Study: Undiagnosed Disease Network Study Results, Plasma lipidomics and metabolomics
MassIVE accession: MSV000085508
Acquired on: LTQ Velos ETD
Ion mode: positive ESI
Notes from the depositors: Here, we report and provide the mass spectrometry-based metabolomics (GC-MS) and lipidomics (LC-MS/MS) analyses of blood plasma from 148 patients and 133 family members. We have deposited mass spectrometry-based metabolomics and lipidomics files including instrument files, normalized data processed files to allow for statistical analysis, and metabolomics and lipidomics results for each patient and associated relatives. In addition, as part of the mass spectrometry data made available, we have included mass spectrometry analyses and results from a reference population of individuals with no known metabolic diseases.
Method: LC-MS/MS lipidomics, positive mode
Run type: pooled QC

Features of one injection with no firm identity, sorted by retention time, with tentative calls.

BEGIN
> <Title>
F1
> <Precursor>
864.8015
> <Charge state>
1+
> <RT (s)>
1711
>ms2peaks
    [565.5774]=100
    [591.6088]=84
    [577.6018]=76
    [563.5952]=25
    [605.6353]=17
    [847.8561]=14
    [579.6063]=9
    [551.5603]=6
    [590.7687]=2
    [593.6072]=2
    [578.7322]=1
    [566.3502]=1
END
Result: Composition C54H106NO6+; not identified further. A better scan would help confirm this.

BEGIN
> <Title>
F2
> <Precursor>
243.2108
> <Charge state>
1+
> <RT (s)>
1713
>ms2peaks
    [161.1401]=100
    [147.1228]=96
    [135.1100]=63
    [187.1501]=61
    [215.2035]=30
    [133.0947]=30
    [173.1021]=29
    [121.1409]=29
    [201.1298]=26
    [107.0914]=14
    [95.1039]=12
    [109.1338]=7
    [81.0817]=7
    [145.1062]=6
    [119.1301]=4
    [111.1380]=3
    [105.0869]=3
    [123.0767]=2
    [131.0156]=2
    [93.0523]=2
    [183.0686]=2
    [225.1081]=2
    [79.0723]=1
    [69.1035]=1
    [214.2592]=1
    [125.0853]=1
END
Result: Composition C18H27+; not identified further. A better scan would help confirm this. Some main peaks are unassigned, so the spectrum may be mixed.

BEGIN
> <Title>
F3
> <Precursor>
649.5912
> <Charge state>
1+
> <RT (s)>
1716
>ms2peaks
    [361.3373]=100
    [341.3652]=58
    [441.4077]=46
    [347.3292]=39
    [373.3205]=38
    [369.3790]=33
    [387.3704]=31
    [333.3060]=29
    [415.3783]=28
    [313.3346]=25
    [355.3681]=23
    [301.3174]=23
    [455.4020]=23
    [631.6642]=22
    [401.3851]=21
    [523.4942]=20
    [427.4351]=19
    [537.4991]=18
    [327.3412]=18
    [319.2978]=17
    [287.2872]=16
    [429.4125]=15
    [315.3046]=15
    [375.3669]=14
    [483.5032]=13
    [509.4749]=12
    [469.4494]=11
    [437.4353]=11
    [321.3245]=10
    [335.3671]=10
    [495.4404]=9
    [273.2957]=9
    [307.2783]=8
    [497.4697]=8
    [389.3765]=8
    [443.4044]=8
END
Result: Tentative composition C45H77O2+. A better scan would help confirm this. Some main peaks are unassigned, so the spectrum may be mixed.

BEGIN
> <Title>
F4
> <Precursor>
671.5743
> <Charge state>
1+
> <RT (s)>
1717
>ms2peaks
    [303.2303]=100 C18H32NaO2+
    [671.5760]=83 C45H76NaO2+ (precursor)
    [369.3527]=15 C27H45+
    [304.2337]=13
    [161.1330]=5 C12H17+
    [147.1173]=5 C11H15+
    [135.1172]=3
    [175.1485]=3
    [370.3557]=3
    [149.1328]=3
    [109.1013]=2
    [95.0856]=2
    [243.2118]=2
    [215.1800]=1
    [259.2422]=1
    [257.2269]=1
    [121.1013]=1
    [189.1644]=1
    [123.1171]=1
    [203.1800]=1
    [133.1015]=1
    [287.2748]=1
    [201.1651]=1
END
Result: Tentatively the lipid CE 18:2 (C45H76O2, [M+Na]+).

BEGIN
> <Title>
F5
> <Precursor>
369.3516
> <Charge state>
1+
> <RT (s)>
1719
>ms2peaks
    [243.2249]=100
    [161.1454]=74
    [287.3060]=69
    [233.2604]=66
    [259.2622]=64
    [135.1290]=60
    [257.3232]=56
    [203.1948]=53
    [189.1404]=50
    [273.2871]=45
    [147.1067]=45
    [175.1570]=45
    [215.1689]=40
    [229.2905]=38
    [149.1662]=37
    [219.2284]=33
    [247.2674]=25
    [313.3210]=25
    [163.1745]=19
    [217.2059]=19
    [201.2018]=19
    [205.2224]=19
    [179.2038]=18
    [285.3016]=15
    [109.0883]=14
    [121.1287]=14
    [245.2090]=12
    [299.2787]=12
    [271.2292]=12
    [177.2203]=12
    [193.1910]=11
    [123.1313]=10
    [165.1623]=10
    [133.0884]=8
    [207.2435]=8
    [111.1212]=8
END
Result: Composition C27H45+; not identified further. A better scan would help confirm this. Some main peaks are unassigned, so the spectrum may be mixed.

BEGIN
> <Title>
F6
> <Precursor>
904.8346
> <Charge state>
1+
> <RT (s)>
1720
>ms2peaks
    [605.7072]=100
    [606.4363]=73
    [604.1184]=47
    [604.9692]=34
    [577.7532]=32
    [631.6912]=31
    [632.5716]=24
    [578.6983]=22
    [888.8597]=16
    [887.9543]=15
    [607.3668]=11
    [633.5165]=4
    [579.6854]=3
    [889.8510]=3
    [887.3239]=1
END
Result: Tentative composition C57H110NO6+.

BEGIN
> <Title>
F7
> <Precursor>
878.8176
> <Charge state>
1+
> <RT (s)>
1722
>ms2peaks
    [605.5898]=100 C40H77O3+
    [577.7252]=91
    [579.5236]=74
    [578.7885]=13
    [606.4618]=11
    [861.7968]=11
    [551.5631]=9
    [580.4280]=8
    [862.8192]=2
END
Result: Tentative composition C55H108NO6+.

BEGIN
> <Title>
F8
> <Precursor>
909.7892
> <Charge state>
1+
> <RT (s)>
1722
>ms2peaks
    [627.6082]=100
    [625.7858]=54
    [653.6899]=19
    [599.6473]=16
    [628.6022]=12
    [605.6594]=10 C42H85O+
    [603.6928]=5
    [654.7004]=2
    [631.6581]=2
    [600.7120]=2
    [577.6805]=1
END
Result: C57H106NaO6+; most likely C57H106O6 as [M+Na]+. No structure assigned. A better scan would help confirm this.
